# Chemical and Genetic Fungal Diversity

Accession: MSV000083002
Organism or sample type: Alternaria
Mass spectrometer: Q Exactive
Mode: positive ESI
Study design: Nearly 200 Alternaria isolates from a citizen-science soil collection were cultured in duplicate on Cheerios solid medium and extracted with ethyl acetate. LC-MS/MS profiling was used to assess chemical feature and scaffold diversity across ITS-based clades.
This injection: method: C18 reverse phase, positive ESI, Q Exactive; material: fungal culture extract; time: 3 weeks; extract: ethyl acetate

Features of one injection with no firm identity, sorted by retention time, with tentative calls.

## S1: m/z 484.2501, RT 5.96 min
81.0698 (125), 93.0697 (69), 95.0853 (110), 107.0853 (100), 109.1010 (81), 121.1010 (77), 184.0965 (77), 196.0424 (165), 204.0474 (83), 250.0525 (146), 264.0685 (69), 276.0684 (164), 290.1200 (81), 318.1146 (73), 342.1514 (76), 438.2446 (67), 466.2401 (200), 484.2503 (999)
Ion formula probably C28H38NO4S+. (p = 0.76).
Annotated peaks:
  81.0698: C6H9+
  93.0697: C7H9+
  95.0853: C7H11+
  107.0853: C8H11+
  109.1010: C8H13+
  184.0965: C9H14NO3+
  196.0424: C9H10NO2S+
  204.0474: C11H10NOS+
  250.0525: C12H12NO3S+
  264.0685: C13H14NO3S+
  276.0684: C14H14NO3S+
  290.1200: C16H20NO2S+ (loss of C12H18O2)
  318.1146: C17H20NO3S+ (loss of C11H18O)
  342.1514: C20H24NO2S+ (loss of C8H14O2)
  438.2446: C27H36NO2S+ (loss of CH2O2)
  466.2401: C28H36NO3S+ (loss of H2O)
  484.2503: precursor

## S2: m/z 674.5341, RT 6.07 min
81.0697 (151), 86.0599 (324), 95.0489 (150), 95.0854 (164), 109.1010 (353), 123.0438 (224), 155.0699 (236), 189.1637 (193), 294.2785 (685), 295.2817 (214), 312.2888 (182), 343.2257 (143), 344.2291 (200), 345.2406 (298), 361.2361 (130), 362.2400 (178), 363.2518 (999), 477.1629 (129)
Ion formula probably C41H72NO6+. (p = 0.82).
Annotated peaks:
  81.0697: C6H9+
  95.0489: C6H7O+
  95.0854: C7H11+
  109.1010: C8H13+
  123.0438: C7H7O2+
  155.0699: C8H11O3+
  189.1637: C14H21+
  294.2785: C19H36NO+
  312.2888: C19H38NO2+
  343.2257: C22H31O3+
  345.2406: C22H33O3+
  361.2361: C22H33O4+
  363.2518: C22H35O4+

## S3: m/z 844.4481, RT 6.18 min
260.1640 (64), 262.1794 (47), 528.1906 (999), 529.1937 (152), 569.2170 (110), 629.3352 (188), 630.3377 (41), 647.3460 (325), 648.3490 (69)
Ion formula probably C47H58N9O6+. (p = 0.58).
Possible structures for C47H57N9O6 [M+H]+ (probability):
  COC(=O)NC(C(=O)N1CCCC1c1ncc(-c2ccc3cc(-c4cc5nc(C6CCCN6C(=O)C(NC(=O)OC)C6CCCCC6)[nH]c5cn4)ccc3c2)[nH]1)C1CCCCC1 10%
  COC(=O)NC(C(=O)N1CCCC1c1ncc(-c2ccc3cc(-c4ccc5nc(C6CCCN6C(=O)C(NC(=O)OC)C6CCCCC6)[nH]c5c4)ncc3c2)[nH]1)C1CCCCC1 9%
  COC(=O)NC(C(=O)N1CCCC1c1ncc(-c2ccc3nc(-c4ccc5nc(C6CCCN6C(=O)C(NC(=O)OC)C6CCCCC6)[nH]c5c4)ccc3c2)[nH]1)C1CCCCC1 8%
  COC(=O)NC(C(=O)N1CCCC1c1ncc(-c2ccc3cc(-c4ccc5[nH]c(C6CCCN6C(=O)C(NC(=O)OC)C6CCCCC6)nc5n4)ccc3c2)[nH]1)C1CCCCC1 7%
  COC(=O)NC(C(=O)N1CCCC1c1ncc(-c2ccc3cc(-c4cnc5nc(C6CCCN6C(=O)C(NC(=O)OC)C6CCCCC6)[nH]c5c4)ccc3c2)[nH]1)C1CCCCC1 4%
  not listed 62%
Annotated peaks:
  260.1640: C16H22NO2+
  262.1794: C16H24NO2+
  528.1906: C33H26N3O4+
  569.2170: C35H29N4O4+
